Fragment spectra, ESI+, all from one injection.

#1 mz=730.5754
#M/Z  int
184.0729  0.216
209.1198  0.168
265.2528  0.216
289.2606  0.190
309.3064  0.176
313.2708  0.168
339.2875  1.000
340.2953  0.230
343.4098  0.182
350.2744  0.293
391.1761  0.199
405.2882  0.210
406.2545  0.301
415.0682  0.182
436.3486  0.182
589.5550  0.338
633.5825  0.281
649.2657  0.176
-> Tentative composition C41H81NO7P+. Retention time: 8.0 min.

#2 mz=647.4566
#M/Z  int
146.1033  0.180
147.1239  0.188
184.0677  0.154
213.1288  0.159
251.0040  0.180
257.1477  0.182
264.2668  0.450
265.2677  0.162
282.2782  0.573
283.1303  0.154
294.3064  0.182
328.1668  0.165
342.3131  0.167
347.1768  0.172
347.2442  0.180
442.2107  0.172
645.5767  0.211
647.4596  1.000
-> Fragments with one fitting formula: 147.1239 C5H15N4O+. Formula: undetermined. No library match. Retention time: 9.9 min.

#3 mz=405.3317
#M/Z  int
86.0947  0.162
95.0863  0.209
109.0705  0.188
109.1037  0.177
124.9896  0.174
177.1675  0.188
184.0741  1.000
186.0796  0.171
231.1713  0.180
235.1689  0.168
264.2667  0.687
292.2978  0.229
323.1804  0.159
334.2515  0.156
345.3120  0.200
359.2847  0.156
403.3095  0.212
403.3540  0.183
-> Mass differences fit C2H4O2 to 345.3120. Fragments with one fitting formula: 95.0863 C7H11+. Formula: undetermined. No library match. Retention time: 9.8 min.

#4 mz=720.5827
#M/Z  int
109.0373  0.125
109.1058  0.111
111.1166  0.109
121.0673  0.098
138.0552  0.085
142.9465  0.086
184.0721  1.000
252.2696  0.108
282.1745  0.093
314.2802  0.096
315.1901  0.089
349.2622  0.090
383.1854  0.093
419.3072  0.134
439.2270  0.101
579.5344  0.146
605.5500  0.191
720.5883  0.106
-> Fragments with one fitting formula: 138.0552 C7H8NO2+, 111.1166 C8H15+. Formula: undetermined. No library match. Retention time: 7.7 min.

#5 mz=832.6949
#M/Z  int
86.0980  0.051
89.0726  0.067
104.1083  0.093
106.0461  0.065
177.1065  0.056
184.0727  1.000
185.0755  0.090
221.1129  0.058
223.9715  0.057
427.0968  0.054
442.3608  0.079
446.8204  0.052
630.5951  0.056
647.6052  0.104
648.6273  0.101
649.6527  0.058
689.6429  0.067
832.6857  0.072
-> Tentative composition C47H96N2O7P+. Retention time: 6.6 min.

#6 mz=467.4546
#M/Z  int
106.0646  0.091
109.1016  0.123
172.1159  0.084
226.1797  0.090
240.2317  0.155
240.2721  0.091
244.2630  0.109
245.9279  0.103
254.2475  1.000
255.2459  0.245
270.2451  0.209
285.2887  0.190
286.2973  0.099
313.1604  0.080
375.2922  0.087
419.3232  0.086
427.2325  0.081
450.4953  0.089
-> Fragments with one fitting formula: 109.1016 C8H13+, 106.0646 C7H8N+. Formula: undetermined. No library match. Retention time: 10.4 min.

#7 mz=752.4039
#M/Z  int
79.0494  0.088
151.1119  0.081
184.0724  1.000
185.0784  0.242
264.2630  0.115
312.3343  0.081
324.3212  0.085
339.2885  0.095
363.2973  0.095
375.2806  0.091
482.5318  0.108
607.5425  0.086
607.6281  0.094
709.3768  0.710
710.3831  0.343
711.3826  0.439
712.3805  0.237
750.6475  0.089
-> Fragments with one fitting formula: 151.1119 C10H15O+. Formula: undetermined. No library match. Retention time: 9.7 min.

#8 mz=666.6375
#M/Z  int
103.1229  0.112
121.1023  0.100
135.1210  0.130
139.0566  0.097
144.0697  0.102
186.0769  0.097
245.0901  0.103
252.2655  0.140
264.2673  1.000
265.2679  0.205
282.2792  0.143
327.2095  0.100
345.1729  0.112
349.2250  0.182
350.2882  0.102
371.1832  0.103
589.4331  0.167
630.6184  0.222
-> Tentative composition C42H84NO4+. Retention time: 8.2 min.

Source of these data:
Organism or sample type: Homo sapiens sputum microbiota with fermented food microbes
Acquired on: maXis
Material: cystic fibrosis sputum
Treatment: co-culture with fermented food FF5
Data set: CF Sputum vs. Food
Keywords: sputum
